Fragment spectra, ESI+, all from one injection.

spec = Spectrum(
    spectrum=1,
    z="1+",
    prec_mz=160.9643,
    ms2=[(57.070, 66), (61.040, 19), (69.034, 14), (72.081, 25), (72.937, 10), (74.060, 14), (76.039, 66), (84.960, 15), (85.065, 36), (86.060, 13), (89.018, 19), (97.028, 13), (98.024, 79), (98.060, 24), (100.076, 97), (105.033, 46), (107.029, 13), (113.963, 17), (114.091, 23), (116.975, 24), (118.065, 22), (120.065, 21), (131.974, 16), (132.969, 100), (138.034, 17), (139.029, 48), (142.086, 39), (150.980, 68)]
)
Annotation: Losses from the precursor: CO to 132.969, CO2 to 116.975. No formula scored well. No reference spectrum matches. tR 4.2 min.

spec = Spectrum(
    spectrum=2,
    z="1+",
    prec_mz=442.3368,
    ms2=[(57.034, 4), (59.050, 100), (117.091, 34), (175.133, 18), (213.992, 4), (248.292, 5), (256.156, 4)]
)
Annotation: [M+NH4]+ of C21H44O8, probably PPG (7), CC(O)COC(C)COC(C)COC(C)COC(C)COC(C)COC(C)CO. Class: Organooxygen compounds. tR 4.2 min.
Candidates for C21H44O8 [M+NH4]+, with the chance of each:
- PPG (7), CC(O)COC(C)COC(C)COC(C)COC(C)COC(C)COC(C)CO 84%
- CC(O)COCC(C)OCC(C)OCC(C)OCC(C)OCC(C)OCC(C)O 3%
- something else 13%
Peak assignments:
- 175.133 C9H19O3+
- 117.091 C6H13O2+
- 59.050 C3H7O+
- 57.034 C3H5O+

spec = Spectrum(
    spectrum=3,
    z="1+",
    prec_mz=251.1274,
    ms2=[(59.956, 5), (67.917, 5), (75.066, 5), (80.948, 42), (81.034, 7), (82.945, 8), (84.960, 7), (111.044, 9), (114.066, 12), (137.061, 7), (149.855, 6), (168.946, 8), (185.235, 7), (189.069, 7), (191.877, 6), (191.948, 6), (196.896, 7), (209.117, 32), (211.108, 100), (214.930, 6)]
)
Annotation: Ion formula C14H19O4+; adduct and structure open. This scan alone may not settle the call. Much of the strong signal is not assigned to this ion. tR 4.2 min.

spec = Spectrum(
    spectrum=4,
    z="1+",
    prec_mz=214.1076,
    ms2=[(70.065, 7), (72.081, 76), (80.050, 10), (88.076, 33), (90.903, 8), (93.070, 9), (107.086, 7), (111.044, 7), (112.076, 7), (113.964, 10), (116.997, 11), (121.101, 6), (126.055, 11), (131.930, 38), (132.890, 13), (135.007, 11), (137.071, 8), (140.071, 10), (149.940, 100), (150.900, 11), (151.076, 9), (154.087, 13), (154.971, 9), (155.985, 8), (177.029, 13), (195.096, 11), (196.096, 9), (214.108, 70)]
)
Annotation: Ion formula probably C10H16NO4+. This scan alone may not settle the call. tR 4.2 min.

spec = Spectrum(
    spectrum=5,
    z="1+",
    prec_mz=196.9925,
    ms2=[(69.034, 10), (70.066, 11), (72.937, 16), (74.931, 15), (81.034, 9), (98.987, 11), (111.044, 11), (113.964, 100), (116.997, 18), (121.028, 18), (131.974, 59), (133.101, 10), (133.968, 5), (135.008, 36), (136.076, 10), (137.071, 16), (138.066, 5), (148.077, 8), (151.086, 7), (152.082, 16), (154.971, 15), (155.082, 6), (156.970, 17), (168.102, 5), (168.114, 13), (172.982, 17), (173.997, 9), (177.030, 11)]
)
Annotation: Reads as inorganic or metal-containing ion. tR 4.2 min.

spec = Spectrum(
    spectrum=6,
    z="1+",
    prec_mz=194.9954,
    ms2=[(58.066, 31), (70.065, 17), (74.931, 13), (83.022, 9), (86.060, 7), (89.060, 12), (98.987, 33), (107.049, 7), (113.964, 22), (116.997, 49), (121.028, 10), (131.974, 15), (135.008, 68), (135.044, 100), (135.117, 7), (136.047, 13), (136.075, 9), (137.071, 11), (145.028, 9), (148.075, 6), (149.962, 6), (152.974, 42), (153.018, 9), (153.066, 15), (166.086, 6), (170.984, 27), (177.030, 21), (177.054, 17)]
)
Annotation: Likely calcium adduct ion: CaC2H8N4O2Cl+. tR 4.2 min.

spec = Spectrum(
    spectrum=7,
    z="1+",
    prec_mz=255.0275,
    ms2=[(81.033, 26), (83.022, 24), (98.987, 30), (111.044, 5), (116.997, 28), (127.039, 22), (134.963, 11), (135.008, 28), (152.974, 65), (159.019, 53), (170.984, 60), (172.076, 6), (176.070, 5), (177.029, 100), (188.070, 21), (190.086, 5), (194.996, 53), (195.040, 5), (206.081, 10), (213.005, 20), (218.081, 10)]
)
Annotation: Low-mass fragments fit 127.039 C6H7O3+, 81.033 C5H5O+. Tentative formulas, best first: C9H8ClN4O3+ 0.18. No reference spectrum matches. tR 4.2 min.

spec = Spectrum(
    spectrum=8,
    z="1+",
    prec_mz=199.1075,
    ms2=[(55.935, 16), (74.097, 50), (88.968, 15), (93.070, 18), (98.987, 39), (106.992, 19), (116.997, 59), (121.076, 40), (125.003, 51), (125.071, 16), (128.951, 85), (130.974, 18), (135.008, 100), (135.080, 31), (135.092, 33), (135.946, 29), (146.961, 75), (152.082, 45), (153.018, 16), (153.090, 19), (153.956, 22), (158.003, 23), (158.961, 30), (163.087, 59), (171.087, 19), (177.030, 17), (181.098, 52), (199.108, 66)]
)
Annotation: Ion formula probably C9H15N2O3+. Another ion of the same compound would help confirm this. Much of the strong signal is not assigned to this ion. tR 4.2 min.

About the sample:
MS platform: Q Exactive
Run type: blank
Method: C18 RP-UHPLC, positive mode, Q Exactive
Project: IIN - Seed Urine Data
